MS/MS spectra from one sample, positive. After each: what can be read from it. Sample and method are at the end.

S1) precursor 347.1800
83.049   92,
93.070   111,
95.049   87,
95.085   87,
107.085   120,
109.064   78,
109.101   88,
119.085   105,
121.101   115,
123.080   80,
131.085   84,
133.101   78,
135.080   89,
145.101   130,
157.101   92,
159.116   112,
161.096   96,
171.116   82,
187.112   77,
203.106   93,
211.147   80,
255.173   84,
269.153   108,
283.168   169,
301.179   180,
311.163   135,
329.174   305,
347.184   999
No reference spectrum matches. No confident formula. Small ions: 171.116 C13H15+, 159.116 C12H15+, 157.101 C12H13+, 145.101 C11H13+, 135.080 C9H11O+, 133.101 C10H13+, 131.085 C10H11+, 123.080 C8H11O+, 121.101 C9H13+, 119.085 C9H11+, 109.101 C8H13+, 109.064 C7H9O+, 107.085 C8H11+, 95.085 C7H11+, 95.049 C6H7O+, 93.070 C7H9+, 83.049 C5H7O+. Retention 452 s.

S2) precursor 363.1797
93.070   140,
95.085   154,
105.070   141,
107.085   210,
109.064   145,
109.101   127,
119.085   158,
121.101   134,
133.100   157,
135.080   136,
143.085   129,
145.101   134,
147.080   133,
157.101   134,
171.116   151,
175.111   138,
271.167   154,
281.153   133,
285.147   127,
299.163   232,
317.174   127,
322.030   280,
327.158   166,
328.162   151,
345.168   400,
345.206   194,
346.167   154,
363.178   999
Likely formula C20H26O6 ([M+H]+, ion C20H27O6+). Retention 452 s.
Fragment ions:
  363.178: C20H27O6+ (precursor)
  345.168: C20H25O5+ (H2O lost)
  327.158: C20H23O4+ (2 H2O lost)
  317.174: C19H25O4+ (CH2O2 lost)
  299.163: C19H23O3+ (CH2O2 + H2O lost)
  285.147: C18H21O3+ (C2H6O3 lost)
  281.153: C19H21O2+ (CH6O4 lost)
  175.111: C12H15O+
  171.116: C13H15+
  157.101: C12H13+
  147.080: C10H11O+
  145.101: C11H13+
  143.085: C11H11+
  135.080: C9H11O+
  133.100: C10H13+
  121.101: C9H13+
  119.085: C9H11+
  109.101: C8H13+
  109.064: C7H9O+
  107.085: C8H11+
  105.070: C8H9+
  95.085: C7H11+
  93.070: C7H9+

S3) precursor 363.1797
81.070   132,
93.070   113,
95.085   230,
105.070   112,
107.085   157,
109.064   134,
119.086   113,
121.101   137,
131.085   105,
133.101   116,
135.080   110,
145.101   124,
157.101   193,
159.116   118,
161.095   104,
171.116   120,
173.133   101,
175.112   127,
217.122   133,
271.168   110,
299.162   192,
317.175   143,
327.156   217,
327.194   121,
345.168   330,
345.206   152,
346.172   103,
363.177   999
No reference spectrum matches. No confident formula. Mass differences fit H2O to 345.168, CH2O2 to 317.175, CH2O2 + H2O to 299.162, C6H10O4 to 217.122. Small ions: 173.133 C13H17+, 171.116 C13H15+, 159.116 C12H15+, 157.101 C12H13+, 145.101 C11H13+, 135.080 C9H11O+, 133.101 C10H13+, 131.085 C10H11+, 121.101 C9H13+, 119.086 C9H11+, 109.064 C7H9O+, 107.085 C8H11+, 105.070 C8H9+, 95.085 C7H11+, 93.070 C7H9+, 81.070 C6H9+. Retention 458 s.
